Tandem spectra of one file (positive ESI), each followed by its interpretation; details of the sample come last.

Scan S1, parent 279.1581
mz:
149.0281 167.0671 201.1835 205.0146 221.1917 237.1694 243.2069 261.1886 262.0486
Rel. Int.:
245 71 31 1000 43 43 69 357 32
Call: Ion formula C16H23O4+; adduct and structure open. This scan alone may not settle the call. Much of the strong signal is not assigned to this ion. tR 20.9 min.

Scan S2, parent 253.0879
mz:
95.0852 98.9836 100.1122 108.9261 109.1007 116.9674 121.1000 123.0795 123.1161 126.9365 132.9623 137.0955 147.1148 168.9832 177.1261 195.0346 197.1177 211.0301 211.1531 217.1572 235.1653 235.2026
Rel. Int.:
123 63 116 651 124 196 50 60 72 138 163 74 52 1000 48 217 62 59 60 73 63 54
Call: Low-mass fragments fit 137.0955 C9H13O+, 123.1161 C9H15+, 109.1007 C8H13+, 95.0852 C7H11+. tR 20.3 min.

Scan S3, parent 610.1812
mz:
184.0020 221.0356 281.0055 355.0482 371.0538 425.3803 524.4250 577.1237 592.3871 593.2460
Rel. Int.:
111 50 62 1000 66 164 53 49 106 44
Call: Reads as siloxane background ion. This scan alone may not settle the call. tR 20.9 min.

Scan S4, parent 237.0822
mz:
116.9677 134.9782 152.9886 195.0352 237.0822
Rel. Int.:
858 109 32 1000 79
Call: Likely calcium adduct ion: CaC8H21O3S+. tR 21.0 min.

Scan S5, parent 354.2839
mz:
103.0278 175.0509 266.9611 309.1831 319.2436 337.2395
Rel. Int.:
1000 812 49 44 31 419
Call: Reads as siloxane background ion. This scan alone may not settle the call. tR 20.6 min.

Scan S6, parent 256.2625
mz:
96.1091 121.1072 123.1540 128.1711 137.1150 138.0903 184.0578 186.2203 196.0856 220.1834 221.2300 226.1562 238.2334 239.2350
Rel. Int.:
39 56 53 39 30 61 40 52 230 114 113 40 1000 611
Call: Best ion formula, uncertain: C16H34NO+. Much of the strong signal is not assigned to this ion. tR 20.5 min.

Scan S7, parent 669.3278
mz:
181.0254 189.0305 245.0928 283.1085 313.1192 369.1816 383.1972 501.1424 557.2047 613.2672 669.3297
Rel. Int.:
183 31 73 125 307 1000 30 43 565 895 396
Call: Candidate ion formulas, none certain: C41H46N2NaO5+ 0.12. Precursor loses C4H8 to 613.2672. tR 20.4 min.

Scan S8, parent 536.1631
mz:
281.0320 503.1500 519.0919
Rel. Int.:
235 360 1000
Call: Reads as siloxane background ion. This scan alone may not settle the call. tR 20.6 min.

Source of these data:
Source: Mus musculus
MS platform: LTQ Orbitrap Velos Pro
Sample metadata: material: lung; method: lipidomics LC-MS/MS positive mode, LTQ Orbitrap Velos Pro; time: 2 days
Dataset: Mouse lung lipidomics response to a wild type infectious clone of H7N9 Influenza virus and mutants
Keywords: omics, lipidomics, H7N9
MassIVE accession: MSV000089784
